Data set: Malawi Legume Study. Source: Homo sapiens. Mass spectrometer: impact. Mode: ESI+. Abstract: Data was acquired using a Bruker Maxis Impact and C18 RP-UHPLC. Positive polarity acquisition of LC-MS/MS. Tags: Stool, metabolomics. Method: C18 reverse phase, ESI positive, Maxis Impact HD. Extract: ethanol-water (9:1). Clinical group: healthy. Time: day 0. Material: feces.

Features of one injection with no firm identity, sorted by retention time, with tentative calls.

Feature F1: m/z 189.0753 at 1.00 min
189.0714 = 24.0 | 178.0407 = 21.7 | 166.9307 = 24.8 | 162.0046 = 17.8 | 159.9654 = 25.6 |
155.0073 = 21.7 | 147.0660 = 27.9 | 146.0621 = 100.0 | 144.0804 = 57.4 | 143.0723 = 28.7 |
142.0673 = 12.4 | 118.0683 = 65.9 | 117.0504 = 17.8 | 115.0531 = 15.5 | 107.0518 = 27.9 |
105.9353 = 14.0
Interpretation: Ion formula probably C8H13O5+. Possibly formed in the source.

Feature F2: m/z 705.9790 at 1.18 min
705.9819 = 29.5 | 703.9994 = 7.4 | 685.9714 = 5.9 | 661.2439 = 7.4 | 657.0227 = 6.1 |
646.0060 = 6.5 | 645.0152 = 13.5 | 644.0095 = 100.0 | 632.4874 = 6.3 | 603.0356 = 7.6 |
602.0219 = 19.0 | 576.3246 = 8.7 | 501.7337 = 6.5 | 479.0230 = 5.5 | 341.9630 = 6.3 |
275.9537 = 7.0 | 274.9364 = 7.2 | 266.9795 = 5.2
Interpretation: Formula candidates: C19H22FKNO20S2+ 1.00. Top candidate: [M+K]+ of C19H22FNO20S2. Assuming C19H22FKNO20S2+: fragments: 685.9714 C19H21KNO20S2+, 602.0219 C17H22FKNO17S+.

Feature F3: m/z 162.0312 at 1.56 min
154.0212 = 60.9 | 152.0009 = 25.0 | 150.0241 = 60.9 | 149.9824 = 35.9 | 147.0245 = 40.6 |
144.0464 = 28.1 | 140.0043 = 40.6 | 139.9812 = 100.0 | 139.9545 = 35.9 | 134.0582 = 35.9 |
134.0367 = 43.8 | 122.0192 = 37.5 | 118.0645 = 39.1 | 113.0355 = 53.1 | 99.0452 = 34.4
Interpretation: Losses from the precursor: CO to 134.0367.

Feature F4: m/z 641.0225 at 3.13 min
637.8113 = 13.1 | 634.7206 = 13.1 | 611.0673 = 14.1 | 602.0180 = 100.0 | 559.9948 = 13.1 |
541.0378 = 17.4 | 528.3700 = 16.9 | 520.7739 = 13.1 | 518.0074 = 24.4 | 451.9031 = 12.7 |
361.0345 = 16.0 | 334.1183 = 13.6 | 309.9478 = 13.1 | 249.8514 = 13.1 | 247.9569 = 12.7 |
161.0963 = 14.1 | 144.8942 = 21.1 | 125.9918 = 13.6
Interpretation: No confident match or formula.

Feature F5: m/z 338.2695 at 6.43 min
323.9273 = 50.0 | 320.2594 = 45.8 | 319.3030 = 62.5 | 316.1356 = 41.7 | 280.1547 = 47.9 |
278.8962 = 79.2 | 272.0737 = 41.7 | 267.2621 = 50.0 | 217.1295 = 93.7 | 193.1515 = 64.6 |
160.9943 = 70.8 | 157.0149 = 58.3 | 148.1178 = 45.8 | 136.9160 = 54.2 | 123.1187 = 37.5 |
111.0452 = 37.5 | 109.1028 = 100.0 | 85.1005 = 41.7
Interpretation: Ion formula probably C20H36NO3+.

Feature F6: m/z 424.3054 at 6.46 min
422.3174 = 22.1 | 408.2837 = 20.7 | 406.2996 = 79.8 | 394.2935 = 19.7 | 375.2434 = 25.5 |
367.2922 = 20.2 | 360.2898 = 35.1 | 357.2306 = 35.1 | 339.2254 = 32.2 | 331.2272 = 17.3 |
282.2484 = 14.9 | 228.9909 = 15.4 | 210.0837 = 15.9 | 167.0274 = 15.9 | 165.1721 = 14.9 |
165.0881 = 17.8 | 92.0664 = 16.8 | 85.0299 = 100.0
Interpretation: Losses from the precursor: CH2O to 394.2935.
